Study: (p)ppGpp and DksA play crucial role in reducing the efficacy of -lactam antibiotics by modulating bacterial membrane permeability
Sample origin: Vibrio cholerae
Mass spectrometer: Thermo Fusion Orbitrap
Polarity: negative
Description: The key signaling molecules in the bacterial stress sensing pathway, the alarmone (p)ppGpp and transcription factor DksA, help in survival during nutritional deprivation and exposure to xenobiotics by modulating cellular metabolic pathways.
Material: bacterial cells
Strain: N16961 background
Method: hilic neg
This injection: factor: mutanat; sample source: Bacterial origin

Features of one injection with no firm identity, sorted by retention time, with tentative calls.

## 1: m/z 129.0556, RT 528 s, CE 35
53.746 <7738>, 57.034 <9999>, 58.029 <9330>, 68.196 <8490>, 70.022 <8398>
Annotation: Ion formula probably C6H9O3-. Much of the strong signal is not assigned to this ion.

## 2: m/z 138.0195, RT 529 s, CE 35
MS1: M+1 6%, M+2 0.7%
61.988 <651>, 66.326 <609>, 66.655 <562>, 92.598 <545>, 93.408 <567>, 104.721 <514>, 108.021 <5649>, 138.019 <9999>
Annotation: Composition C6H4NO3-; not identified further.

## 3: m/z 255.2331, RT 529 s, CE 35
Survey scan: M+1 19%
59.014 <8876> = C2H3O2-, 60.017 <376>, 116.972 <971>, 156.990 <388>, 251.274 <271>, 255.233 <9999> = C16H31O2- (precursor)
Annotation: Composition C16H31O2-; not identified further. A better scan would help confirm this.
Chance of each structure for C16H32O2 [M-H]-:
Tetradecyl acetate, CCCCCCCCCCCCCCOC(C)=O (11%)
tetradecan-2-yl acetate, CCCCCCCCCCCCC(C)OC(C)=O (3%)
none of these (86%)

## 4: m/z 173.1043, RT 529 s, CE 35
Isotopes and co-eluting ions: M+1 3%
58.060 <1042>, 60.573 <1092>, 62.188 <998>, 62.423 <1138>, 64.630 <1048>, 103.559 <976>, 127.643 <1059>, 131.082 <9999> = C5H11N2O2- (loss of CH2N2), 154.947 <2259>
Annotation: Tentatively Arginine, NC(N)=NCCCC(N)C(=O)O (C6H14N4O2, [M-H]-). Class: Carboxylic acids and derivatives.
Chance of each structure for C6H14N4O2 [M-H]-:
Arginine, NC(N)=NCCCC(N)C(=O)O (58%)
none of these (42%)

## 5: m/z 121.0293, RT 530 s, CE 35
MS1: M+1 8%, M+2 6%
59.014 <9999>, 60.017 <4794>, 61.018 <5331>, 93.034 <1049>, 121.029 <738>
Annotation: C7H5O2-; most likely C7H6O2 as [M-H]-. No structure assigned.

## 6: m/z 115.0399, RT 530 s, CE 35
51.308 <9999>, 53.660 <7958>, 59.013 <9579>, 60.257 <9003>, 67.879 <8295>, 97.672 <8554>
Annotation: Composition C5H7O3-; not identified further. A better scan would help confirm this. Much of the strong signal is not assigned to this ion. The spectrum may be mixed.

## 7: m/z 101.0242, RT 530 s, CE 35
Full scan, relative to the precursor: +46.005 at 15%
52.959 <2027>, 59.014 <9999> = C2H3O2- (loss of C2H2O), 59.015 <2084>, 73.104 <2208>
Annotation: Composition C4H5O3-; not identified further. A better scan would help confirm this.

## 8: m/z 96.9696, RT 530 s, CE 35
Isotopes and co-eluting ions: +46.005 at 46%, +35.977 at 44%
52.703 <548>, 58.642 <592>, 60.993 <6938> = CHO3- (loss of HCl), 62.532 <467>, 66.026 <500>, 78.959 <9999> = CClO2- (loss of H2O)
Annotation: Ion formula probably CH2ClO3-. A better scan would help confirm this.

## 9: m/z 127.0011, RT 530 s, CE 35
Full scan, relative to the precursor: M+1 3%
50.562 <597>, 52.108 <511>, 55.729 <468>, 59.014 <9999> = C2H3O2- (loss of CHNaO2), 59.522 <514>, 71.476 <587>, 96.281 <543>, 97.600 <519>, 101.721 <521>, 109.943 <527>
Annotation: Ion formula probably C3H4NaO4-. Another ion of the same compound would help confirm this.

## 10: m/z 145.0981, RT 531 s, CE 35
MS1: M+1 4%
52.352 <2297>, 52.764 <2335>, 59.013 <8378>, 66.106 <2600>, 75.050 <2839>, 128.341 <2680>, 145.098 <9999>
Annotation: Composition C6H13N2O2-; not identified further. A better scan would help confirm this.

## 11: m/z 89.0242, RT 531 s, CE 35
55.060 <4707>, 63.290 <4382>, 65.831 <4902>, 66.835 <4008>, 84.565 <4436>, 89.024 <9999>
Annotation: Composition C3H5O3-; not identified further. A better scan would help confirm this. Much of the strong signal is not assigned to this ion.

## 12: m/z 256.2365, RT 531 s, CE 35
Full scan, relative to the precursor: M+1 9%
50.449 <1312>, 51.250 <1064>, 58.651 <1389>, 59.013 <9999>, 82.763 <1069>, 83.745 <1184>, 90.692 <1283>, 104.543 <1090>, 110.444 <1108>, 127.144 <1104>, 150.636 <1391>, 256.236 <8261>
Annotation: Composition C16H31O2-; not identified further. What was isolated is the M+1 isotope of that ion.

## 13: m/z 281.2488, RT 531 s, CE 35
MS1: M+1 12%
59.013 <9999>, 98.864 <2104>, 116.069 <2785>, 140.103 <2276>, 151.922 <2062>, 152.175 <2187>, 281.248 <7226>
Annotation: Ion formula probably C18H33O2-. A better scan would help confirm this.

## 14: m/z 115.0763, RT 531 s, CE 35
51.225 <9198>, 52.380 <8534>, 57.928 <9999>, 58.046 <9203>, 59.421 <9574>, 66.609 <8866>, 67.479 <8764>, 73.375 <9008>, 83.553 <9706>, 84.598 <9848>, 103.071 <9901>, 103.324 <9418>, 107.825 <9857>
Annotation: Ion formula probably C6H11O2-. A better scan would help confirm this. Much of the strong signal is not assigned to this ion. The spectrum may be mixed.

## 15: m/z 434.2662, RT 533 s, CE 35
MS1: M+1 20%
59.013 <1027> = C2H3O2-, 116.972 <794>, 238.910 <449>, 374.244 <9999> = C21H32N3O3- (loss of C2H4O2), 375.248 <576>, 406.279 <311>
Annotation: Ion formula probably C23H36N3O5-. A better scan would help confirm this.

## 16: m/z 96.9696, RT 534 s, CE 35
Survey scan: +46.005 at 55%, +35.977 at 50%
57.351 <523>, 60.993 <5576> = CHO3- (loss of HCl), 78.171 <446>, 78.959 <9999> = CClO2- (loss of H2O), 89.304 <484>, 96.969 <513> = CH2ClO3- (precursor)
Annotation: Ion formula probably CH2ClO3-. A better scan would help confirm this.
